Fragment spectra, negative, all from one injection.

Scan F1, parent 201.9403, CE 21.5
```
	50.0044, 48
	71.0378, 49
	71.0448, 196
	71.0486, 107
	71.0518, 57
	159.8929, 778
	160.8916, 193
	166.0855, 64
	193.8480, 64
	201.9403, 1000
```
Reads as inorganic or metal-containing ion. This scan alone may not settle the call. Eluted at 28.3 min.

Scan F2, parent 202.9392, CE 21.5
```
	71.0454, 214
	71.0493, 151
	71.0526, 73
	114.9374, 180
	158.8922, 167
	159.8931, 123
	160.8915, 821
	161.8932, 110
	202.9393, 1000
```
Reads as inorganic or metal-containing ion. Eluted at 27.1 min.

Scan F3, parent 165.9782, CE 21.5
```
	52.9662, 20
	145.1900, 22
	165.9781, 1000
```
Reads as inorganic or metal-containing ion. This scan alone may not settle the call. The spectrum may be mixed. Eluted at 25.9 min.

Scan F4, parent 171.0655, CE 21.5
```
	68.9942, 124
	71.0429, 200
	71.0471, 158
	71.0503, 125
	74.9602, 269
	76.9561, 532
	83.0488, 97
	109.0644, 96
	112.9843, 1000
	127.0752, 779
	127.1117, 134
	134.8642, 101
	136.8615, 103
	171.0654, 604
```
Neutral losses: CO2 to 127.0752. No confident formula. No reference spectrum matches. The spectrum may be mixed. Eluted at 28.7 min.

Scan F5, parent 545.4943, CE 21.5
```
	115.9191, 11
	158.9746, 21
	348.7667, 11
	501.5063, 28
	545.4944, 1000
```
Ion formula probably C36H65O3-. Eluted at 25.3 min.

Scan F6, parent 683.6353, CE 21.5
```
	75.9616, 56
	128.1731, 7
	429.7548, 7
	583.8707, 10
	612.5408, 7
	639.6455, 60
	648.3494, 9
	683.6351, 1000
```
Reads as inorganic or metal-containing ion. Eluted at 27.1 min.

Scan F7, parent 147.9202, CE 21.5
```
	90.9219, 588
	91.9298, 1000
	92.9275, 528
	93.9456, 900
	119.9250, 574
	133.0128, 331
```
Reads as inorganic or metal-containing ion. Eluted at 27.8 min.

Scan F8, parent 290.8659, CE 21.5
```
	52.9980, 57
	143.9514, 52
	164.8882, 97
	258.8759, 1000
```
Reads as inorganic or metal-containing ion. Eluted at 25.1 min.

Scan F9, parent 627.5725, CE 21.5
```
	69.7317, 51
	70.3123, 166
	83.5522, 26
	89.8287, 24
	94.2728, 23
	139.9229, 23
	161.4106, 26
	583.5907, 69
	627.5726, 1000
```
Ion formula C42H75O3-; adduct and structure open. This scan alone may not settle the call. Eluted at 25.6 min.

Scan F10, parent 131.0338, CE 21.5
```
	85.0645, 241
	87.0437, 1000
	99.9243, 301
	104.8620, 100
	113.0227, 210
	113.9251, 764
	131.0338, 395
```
Neutral losses: CO2 to 87.0437. No confident formula. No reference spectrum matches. The spectrum may be mixed. Eluted at 28.5 min.

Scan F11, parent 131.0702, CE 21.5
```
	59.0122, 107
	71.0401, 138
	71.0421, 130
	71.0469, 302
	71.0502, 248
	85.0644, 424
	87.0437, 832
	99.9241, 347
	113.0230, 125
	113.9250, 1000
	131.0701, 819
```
Neutral losses: CH2O2 to 85.0644. No confident formula. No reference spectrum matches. The spectrum may be mixed. Eluted at 26.4 min.

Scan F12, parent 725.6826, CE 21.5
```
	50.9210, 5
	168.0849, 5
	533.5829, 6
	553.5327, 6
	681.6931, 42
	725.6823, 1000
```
Neutral losses: CO2 to 681.6931. Formula candidates: C49H89O3- 0.67. The first would be C49H90O3 as [M-H]-. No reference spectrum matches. Eluted at 28.0 min.

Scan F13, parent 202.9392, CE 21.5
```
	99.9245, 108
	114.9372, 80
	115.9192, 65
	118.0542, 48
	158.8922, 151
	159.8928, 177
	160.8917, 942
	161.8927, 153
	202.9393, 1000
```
Reads as inorganic or metal-containing ion. Eluted at 26.4 min.

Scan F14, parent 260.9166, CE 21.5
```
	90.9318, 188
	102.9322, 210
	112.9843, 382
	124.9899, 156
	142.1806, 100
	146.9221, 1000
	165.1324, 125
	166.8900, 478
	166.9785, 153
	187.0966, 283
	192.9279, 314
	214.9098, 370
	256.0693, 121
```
Reads as inorganic or metal-containing ion. Eluted at 27.1 min.

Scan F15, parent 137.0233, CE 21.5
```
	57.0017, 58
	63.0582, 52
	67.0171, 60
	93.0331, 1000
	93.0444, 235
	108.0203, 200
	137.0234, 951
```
Neutral losses: CO2 to 93.0331. No confident formula. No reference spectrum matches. Eluted at 28.7 min.

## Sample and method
Organism: Solanum lycopersicum
MS platform: Thermo Q Exactive Plus Orbitrap
Treatment: control (no waterlogging)
Method: C30 reversed phase, negative mode
Material: roots
Extract: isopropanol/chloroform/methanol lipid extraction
Strain: Moneymaker
This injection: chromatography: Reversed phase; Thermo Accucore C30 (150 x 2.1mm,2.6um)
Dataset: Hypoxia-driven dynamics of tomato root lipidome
